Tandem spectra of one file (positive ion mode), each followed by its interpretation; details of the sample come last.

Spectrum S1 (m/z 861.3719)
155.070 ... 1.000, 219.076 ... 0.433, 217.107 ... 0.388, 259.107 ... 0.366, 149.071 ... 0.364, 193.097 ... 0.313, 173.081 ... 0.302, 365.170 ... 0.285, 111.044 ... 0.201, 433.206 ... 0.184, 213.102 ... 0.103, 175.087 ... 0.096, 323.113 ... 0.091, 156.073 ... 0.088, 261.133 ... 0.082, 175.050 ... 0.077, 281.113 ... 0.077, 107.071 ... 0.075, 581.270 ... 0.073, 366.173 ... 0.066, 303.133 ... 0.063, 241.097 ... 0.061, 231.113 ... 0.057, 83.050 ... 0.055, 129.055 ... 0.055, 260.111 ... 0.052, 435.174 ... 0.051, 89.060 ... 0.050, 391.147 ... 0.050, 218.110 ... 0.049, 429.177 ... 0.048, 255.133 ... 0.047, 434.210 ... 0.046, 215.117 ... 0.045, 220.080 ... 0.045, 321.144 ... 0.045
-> By mass alone: 107.071 C4H11O3+, 89.060 C4H9O2+. Formula: undetermined. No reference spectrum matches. Eluted at 5.0 min.

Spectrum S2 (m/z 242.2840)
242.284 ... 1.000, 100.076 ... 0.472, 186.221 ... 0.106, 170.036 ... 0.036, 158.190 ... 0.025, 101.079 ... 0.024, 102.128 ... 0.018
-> Tentative composition C16H36N+. Eluted at 4.8 min.

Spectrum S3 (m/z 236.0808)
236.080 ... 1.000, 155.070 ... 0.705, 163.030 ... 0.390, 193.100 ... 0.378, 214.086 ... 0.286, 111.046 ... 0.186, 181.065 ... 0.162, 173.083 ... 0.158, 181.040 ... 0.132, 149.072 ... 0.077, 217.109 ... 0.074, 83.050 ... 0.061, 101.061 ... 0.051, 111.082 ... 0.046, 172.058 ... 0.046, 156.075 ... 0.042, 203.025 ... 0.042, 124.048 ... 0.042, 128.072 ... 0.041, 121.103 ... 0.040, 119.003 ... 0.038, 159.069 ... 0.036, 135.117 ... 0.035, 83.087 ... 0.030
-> By mass alone: 128.072 C6H10NO2+, 111.046 C6H7O2+. Formula: undetermined. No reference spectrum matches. Eluted at 4.9 min.

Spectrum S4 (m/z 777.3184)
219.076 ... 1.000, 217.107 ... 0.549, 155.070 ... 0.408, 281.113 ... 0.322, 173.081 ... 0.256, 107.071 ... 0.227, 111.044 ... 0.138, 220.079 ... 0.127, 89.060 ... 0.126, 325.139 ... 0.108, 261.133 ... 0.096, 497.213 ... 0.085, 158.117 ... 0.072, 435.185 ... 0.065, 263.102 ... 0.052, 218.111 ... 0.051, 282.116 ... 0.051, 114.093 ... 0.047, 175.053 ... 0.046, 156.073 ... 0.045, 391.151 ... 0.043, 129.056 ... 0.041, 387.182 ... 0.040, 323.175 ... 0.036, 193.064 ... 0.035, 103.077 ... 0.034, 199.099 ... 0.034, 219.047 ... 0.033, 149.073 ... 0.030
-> By mass alone: 107.071 C4H11O3+, 89.060 C4H9O2+. Formula: undetermined. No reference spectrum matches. Eluted at 4.8 min.

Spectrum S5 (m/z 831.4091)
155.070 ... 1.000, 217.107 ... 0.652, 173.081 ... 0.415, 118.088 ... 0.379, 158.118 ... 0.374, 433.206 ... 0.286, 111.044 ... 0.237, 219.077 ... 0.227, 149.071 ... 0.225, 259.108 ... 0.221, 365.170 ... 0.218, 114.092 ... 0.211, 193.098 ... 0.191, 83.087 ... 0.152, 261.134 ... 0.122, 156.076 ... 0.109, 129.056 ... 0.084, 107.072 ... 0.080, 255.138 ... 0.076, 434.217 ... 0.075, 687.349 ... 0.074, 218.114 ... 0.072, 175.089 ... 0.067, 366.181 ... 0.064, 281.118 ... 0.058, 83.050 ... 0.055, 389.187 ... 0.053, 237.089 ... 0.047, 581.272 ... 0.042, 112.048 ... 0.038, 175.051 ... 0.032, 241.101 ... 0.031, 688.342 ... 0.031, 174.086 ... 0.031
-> By mass alone: 118.088 C5H12NO2+, 83.087 C6H11+. Formula: undetermined. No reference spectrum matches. Eluted at 4.8 min.

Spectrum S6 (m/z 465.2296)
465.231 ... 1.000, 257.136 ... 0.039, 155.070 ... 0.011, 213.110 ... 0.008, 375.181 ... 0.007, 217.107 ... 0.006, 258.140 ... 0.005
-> Tentative composition C21H37O11+. This scan alone may not settle the call. Eluted at 4.9 min.

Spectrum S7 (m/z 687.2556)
687.261 ... 1.000 <C30H48KO15+ (precursor)>, 155.072 ... 0.168, 103.076 ... 0.087 <C5H11O2+>, 217.107 ... 0.079 <C10H17O5+>, 173.081 ... 0.061 <C8H13O4+>, 111.044 ... 0.051 <C6H7O2+>, 433.206 ... 0.035 <C20H33O10+>, 193.097 ... 0.033, 149.071 ... 0.031, 259.112 ... 0.022, 89.061 ... 0.020 <C4H9O2+>, 147.101 ... 0.019 <C7H15O3+>, 219.080 ... 0.018, 129.056 ... 0.017 <C6H9O3+>, 83.051 ... 0.017 <C5H7O+>, 365.177 ... 0.016, 158.120 ... 0.015, 156.076 ... 0.015, 261.138 ... 0.014, 147.049 ... 0.013, 114.093 ... 0.012, 101.061 ... 0.011 <C5H9O2+>, 87.045 ... 0.010 <C4H7O2+>, 200.238 ... 0.009, 303.137 ... 0.008, 133.086 ... 0.007 <C6H13O3+>, 213.104 ... 0.006, 175.052 ... 0.006, 129.092 ... 0.005
-> Tentative composition C30H48KO15+. This ion alone may not settle the call. (p = 0.58). Eluted at 5.0 min.

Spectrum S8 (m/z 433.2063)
155.070 ... 1.000, 433.206 ... 0.316 <C20H33O10+ (precursor)>, 173.081 ... 0.215 <C8H13O4+>, 111.044 ... 0.175 <C6H7O2+>, 217.107 ... 0.152 <C10H17O5+>, 156.073 ... 0.102, 389.180 ... 0.073 <C18H29O9+ loss of C2H4O>, 83.050 ... 0.070 <C5H7O+>, 127.075 ... 0.046 <C7H11O2+>
-> Tentatively 1,4,7,14,17,20-hexaoxacyclohexacosane-8,13,21,26-tetrone, O=C1CCCCC(=O)OCCOCCOC(=O)CCCCC(=O)OCCOCCO1 (C20H32O10, [M+H]+). Likely class: Carboxylic acids and derivatives. (p = 0.67). Eluted at 5.0 min.
Chance of each structure for C20H32O10 [M+H]+: 1,4,7,14,17,20-hexaoxacyclohexacosane-8,13,21,26-tetrone, O=C1CCCCC(=O)OCCOCCOC(=O)CCCCC(=O)OCCOCCO1, p=0.67; not listed, p=0.33

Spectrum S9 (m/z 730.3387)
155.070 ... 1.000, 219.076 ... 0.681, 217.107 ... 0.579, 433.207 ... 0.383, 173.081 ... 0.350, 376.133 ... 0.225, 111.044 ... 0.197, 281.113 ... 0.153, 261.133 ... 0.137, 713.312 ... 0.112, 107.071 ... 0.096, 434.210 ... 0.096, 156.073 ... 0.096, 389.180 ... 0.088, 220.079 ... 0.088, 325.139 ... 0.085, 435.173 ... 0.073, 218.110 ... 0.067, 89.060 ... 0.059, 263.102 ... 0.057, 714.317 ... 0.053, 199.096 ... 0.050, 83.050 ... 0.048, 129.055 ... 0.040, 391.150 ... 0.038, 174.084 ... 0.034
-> Neutral losses: NH3 to 713.312. By mass alone: 107.071 C4H11O3+, 89.060 C4H9O2+. Formula: undetermined. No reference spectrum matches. Eluted at 4.9 min.

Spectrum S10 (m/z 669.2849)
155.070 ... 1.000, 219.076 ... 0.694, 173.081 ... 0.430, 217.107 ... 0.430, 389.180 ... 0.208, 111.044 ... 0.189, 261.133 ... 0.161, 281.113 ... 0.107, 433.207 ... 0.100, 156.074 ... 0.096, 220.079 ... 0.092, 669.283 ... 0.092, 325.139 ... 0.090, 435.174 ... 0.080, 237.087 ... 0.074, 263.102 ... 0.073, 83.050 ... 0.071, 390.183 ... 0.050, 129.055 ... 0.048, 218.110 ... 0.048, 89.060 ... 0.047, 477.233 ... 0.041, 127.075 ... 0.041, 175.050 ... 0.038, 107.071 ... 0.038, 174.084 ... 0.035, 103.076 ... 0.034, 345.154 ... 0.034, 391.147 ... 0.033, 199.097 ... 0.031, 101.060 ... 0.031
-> Formula: undetermined. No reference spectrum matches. Eluted at 4.8 min.

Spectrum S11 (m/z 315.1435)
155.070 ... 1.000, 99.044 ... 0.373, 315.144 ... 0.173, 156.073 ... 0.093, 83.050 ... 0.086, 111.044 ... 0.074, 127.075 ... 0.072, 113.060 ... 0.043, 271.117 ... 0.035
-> Ranked ion formulas (unconfirmed): C15H23O7+ (86% of fragment height). If right, neutral C15H22O7, [M+H]+. If C15H23O7+: fragments: 127.075 C7H11O2+, 113.060 C6H9O2+, 111.044 C6H7O2+, 99.044 C5H7O2+, 83.050 C5H7O+. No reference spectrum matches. Eluted at 4.8 min.

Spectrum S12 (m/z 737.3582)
155.070 ... 1.000, 173.081 ... 0.294 <C8H13O4+>, 217.107 ... 0.275 <C10H17O5+>, 111.044 ... 0.155 <C6H7O2+>, 156.073 ... 0.090, 83.050 ... 0.068 <C5H7O+>, 433.206 ... 0.057 <C20H33O10+>, 89.060 ... 0.056 <C4H9O2+>, 261.133 ... 0.051 <C12H21O6+>, 389.180 ... 0.046 <C18H29O9+>, 127.075 ... 0.045 <C7H11O2+>, 129.055 ... 0.045 <C6H9O3+>, 737.360 ... 0.041 <C34H57O17+ (precursor)>, 671.287 ... 0.037, 218.110 ... 0.035, 199.096 ... 0.031
-> Tentative composition C34H57O17+. This ion alone may not settle the call. (p = 0.81). Eluted at 4.9 min.

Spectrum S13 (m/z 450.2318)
155.070 ... 1.000, 433.207 ... 0.713 <C20H33O10+ loss of NH3>, 173.081 ... 0.240 <C8H13O4+>, 434.210 ... 0.211, 217.107 ... 0.195 <C10H17O5+>, 111.044 ... 0.128 <C6H7O2+>, 156.073 ... 0.101, 389.180 ... 0.092 <C18H29O9+ loss of C2H7NO>, 83.050 ... 0.050 <C5H7O+>, 127.075 ... 0.037, 129.055 ... 0.035
-> [M+NH4]+ of C20H32O10, probably 1,4,7,14,17,20-hexaoxacyclohexacosane-8,13,21,26-tetrone, O=C1CCCCC(=O)OCCOCCOC(=O)CCCCC(=O)OCCOCCO1. (p = 0.74). Eluted at 5.0 min.
Chance of each structure for C20H32O10 [M+NH4]+: 1,4,7,14,17,20-hexaoxacyclohexacosane-8,13,21,26-tetrone, O=C1CCCCC(=O)OCCOCCOC(=O)CCCCC(=O)OCCOCCO1, p=0.74; not listed, p=0.26

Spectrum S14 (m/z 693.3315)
155.070 ... 1.000, 173.081 ... 0.271 <C8H13O4+>, 217.107 ... 0.268 <C10H17O5+>, 111.044 ... 0.175 <C6H7O2+>, 156.073 ... 0.089, 83.050 ... 0.072 <C5H7O+>, 649.306 ... 0.071 <C30H49O15+ loss of C2H4O>, 693.332 ... 0.068 <C32H53O16+ (precursor)>, 261.133 ... 0.066 <C12H21O6+>, 127.075 ... 0.049 <C7H11O2+>, 433.207 ... 0.039, 389.180 ... 0.038, 129.055 ... 0.031, 218.110 ... 0.031
-> C32H53O16+; most likely C32H52O16 as [M+H]+. No structure assigned. (p = 0.77). Eluted at 4.9 min.

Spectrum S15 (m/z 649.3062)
155.070 ... 1.000, 156.073 ... 0.394, 217.107 ... 0.270 <C10H17O5+>, 173.081 ... 0.232 <C8H13O4+>, 111.044 ... 0.183 <C6H7O2+>, 218.110 ... 0.140, 174.084 ... 0.095, 83.050 ... 0.078 <C5H7O+>, 157.075 ... 0.071, 112.048 ... 0.052, 127.075 ... 0.047 <C7H11O2+>, 606.283 ... 0.038, 219.112 ... 0.037
-> Tentative composition C30H49O15+. (p = 0.66). Eluted at 4.9 min.
Chance of each structure for C30H48O15 [M+H]+: O=C1CCCCC(=O)OCCOCCOC(=O)CCCCC(=O)OCCOCCOC(=O)CCCCC(=O)OCCOCCO1 (in silico), p=0.22; not listed, p=0.78

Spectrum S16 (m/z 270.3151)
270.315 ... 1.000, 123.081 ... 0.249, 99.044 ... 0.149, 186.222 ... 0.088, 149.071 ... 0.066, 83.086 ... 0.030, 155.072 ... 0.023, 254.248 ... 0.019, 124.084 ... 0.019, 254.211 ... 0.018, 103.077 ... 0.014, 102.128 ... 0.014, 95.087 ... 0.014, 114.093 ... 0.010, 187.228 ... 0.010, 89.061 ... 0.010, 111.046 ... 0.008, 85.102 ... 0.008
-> Tentative composition C18H40N+. Eluted at 4.8 min.

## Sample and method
Sample origin: Homo sapiens
Acquired on: Q Exactive
Study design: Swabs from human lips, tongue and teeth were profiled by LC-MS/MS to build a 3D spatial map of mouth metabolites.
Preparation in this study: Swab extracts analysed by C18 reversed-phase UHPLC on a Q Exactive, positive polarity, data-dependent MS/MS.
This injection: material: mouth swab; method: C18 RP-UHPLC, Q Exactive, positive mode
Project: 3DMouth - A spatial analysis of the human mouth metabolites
